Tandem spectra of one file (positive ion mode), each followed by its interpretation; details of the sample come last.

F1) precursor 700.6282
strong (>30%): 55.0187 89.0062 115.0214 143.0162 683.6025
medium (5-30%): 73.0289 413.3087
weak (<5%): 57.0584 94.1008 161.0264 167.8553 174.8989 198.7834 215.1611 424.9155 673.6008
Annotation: By mass alone: 73.0289 C3H5O2+. Formula: undetermined. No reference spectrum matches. Retention time: 7.4 min.

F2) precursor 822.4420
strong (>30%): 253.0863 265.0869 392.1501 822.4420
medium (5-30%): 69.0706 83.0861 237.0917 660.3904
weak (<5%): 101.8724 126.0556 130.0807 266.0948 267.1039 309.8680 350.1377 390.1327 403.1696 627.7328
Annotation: By mass alone: 126.0556 C6H8NO2+, 83.0861 C6H11+. Formula: undetermined. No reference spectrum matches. Retention time: 4.9 min.

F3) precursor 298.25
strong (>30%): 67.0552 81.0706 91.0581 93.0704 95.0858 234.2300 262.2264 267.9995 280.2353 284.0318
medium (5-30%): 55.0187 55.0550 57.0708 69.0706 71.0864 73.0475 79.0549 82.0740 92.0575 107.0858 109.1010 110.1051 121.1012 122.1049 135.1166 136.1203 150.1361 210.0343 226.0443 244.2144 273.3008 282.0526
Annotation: By mass alone: 121.1012 C9H13+, 109.1010 C8H13+, 107.0858 C8H11+, 95.0858 C7H11+, 93.0704 C7H9+, 79.0549 C6H7+. Formula: undetermined. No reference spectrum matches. Retention time: 5.0 min.

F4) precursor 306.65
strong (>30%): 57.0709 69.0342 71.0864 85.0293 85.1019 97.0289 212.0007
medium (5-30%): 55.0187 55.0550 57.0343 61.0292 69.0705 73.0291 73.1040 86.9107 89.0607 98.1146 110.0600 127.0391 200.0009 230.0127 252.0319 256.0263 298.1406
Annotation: By mass alone: 97.0289 C5H5O2+, 69.0705 C5H9+. Formula: undetermined. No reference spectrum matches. Retention time: 4.6 min.

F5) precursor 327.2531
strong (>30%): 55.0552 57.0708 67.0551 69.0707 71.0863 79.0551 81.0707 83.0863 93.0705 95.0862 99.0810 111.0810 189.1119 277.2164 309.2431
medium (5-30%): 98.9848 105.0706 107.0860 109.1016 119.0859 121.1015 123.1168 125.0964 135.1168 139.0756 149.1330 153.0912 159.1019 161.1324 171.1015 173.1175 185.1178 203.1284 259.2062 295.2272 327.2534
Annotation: By mass alone: 173.1175 C9H17O3+, 171.1015 C9H15O3+, 159.1019 C8H15O3+, 149.1330 C11H17+, 139.0756 C8H11O2+, 135.1168 C10H15+, 125.0964 C8H13O+, 123.1168 C9H15+, 121.1015 C9H13+, 119.0859 C9H11+, 111.0810 C7H11O+, 109.1016 C8H13+, 107.0860 C8H11+, 99.0810 C6H11O+, 95.0862 C7H11+, 93.0705 C7H9+. Formula: undetermined. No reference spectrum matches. Retention time: 4.7 min.

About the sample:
Organism: Epicoccum nigrum
Acquired on: Q Exactive Plus
Study design: Untargeted metabolomics of environmental fungal strains isolated from the region, grown in culture. Culture medium blanks are included alongside the strains for comparison.
Preparation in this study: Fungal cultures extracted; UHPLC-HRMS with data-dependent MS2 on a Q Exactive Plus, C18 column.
Method: UHPLC-HRMS ddMS2 C18 Q Exactive Plus
Study: environmental fungi dataset 01
Tags: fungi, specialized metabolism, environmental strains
